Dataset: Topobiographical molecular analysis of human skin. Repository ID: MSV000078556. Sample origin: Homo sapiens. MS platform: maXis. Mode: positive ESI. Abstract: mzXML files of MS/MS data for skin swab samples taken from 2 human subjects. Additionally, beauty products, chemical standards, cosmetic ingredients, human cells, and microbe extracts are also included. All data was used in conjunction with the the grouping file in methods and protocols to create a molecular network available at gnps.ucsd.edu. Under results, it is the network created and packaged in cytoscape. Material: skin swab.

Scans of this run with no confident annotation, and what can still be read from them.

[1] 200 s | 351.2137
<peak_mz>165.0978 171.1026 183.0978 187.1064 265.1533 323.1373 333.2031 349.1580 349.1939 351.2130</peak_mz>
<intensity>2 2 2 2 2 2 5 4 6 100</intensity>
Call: Tentative composition C20H31O5+. This scan alone may not settle the call.

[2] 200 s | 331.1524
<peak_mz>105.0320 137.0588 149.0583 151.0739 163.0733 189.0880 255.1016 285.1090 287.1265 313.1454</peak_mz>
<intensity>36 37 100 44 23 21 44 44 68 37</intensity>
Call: Likely formula C19H22O5 ([M+H]+, ion C19H23O5+).
Assigned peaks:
105.0320 C7H5O+
137.0588 C8H9O2+
149.0583 C9H9O2+
151.0739 C9H11O2+
163.0733 C10H11O2+
189.0880 C12H13O2+
255.1016 C16H15O3+
285.1090 C17H17O4+
287.1265 C17H19O4+
313.1454 C19H21O4+

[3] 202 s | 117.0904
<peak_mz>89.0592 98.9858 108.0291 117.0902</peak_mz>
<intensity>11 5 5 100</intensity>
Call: Likely formula C6H12O2 ([M+H]+, ion C6H13O2+).
Assigned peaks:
89.0592 C4H9O2+
117.0902 C6H13O2+ precursor
Chance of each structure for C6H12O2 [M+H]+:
ethyl butanoate, CCCC(=O)OCC (0.30)
Ethyl isobutyrate, CCOC(=O)C(C)C (0.13)
Butyl acetate, CCCCOC(C)=O (0.10)
something else (0.47)

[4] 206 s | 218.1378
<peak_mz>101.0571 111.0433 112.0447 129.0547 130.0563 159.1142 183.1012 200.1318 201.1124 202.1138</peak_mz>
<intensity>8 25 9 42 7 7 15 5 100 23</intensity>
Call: Tentative composition C10H20NO4+. This scan alone may not settle the call.
Assigned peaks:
111.0433 C6H7O2+
129.0547 C6H9O3+
183.1012 C10H15O3+
201.1124 C10H17O4+

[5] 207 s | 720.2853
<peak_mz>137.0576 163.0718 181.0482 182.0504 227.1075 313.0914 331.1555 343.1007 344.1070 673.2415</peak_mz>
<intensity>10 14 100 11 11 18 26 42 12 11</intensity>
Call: Tentative composition C35H46NO15+. This scan alone may not settle the call.
Assigned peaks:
137.0576 C8H9O2+
181.0482 C9H9O4+
227.1075 C15H15O2+
313.0914 C14H17O8+
343.1007 C15H19O9+
673.2415 C34H41O14+
Chance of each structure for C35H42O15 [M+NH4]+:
COc1cc(CC2COC(c3ccc(OC4OC(COC(=O)c5cc(OC)c(O)c(OC)c5)C(O)C(O)C4O)c(OC)c3)C2CO)ccc1O (0.12)
COc1cc(C2c3cc(O)c(OC)cc3CC(CO)C2COC2OC(COC(=O)c3cc(OC)c(O)c(OC)c3)C(O)C(O)C2O)ccc1O (0.10)
something else (0.78)

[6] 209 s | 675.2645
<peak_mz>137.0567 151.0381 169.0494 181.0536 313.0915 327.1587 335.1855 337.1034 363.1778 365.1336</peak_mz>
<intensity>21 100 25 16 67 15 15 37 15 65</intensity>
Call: Tentative composition C34H43O14+.
Assigned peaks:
151.0381 C8H7O3+
169.0494 C8H9O4+
313.0915 C14H17O8+
327.1587 C20H23O4+
335.1855 C19H27O5+
337.1034 C20H17O5+
363.1778 C20H27O6+
Chance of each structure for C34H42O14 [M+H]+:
COc1cc(CC(CO)C(CO)Cc2ccc(OC3OC(COC(=O)c4ccc(O)c(OC)c4)C(O)C(O)C3O)c(OC)c2)ccc1O (0.21)
something else (0.79)

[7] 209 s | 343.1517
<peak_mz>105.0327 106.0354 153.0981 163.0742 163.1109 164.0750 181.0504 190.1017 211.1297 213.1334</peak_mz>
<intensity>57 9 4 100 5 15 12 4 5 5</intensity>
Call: [M+H]+ of C20H22O5; probably Di(propylene glycol) dibenzoate, CC(COCC(C)OC(=O)c1ccccc1)OC(=O)c1ccccc1 or a near isomer.
Assigned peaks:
105.0327 C7H5O+
163.0742 C10H11O2+
163.1109 C11H15O+
181.0504 C9H9O4+
211.1297 C12H19O3+
Chance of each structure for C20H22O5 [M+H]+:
Di(propylene glycol) dibenzoate, CC(COCC(C)OC(=O)c1ccccc1)OC(=O)c1ccccc1 (0.43)
3-(3-benzoyloxypropoxy)propyl benzoate, O=C(OCCCOCCCOC(=O)c1ccccc1)c1ccccc1 (0.09)
2-(2-benzoyloxypropoxy)propyl benzoate, CC(COC(=O)c1ccccc1)OCC(C)OC(=O)c1ccccc1 (0.08)
3-(2-benzoyloxypropoxy)propyl benzoate, CC(COCCCOC(=O)c1ccccc1)OC(=O)c1ccccc1 (0.05)
something else (0.35)

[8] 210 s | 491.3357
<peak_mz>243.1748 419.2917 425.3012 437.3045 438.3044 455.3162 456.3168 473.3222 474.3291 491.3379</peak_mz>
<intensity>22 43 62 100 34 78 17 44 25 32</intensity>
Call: Tentative composition C29H47O6+.
Assigned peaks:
243.1748 C17H23O+
419.2917 C29H39O2+
425.3012 C28H41O3+
437.3045 C29H41O3+
455.3162 C29H43O4+
473.3222 C29H45O5+
491.3379 C29H47O6+ precursor
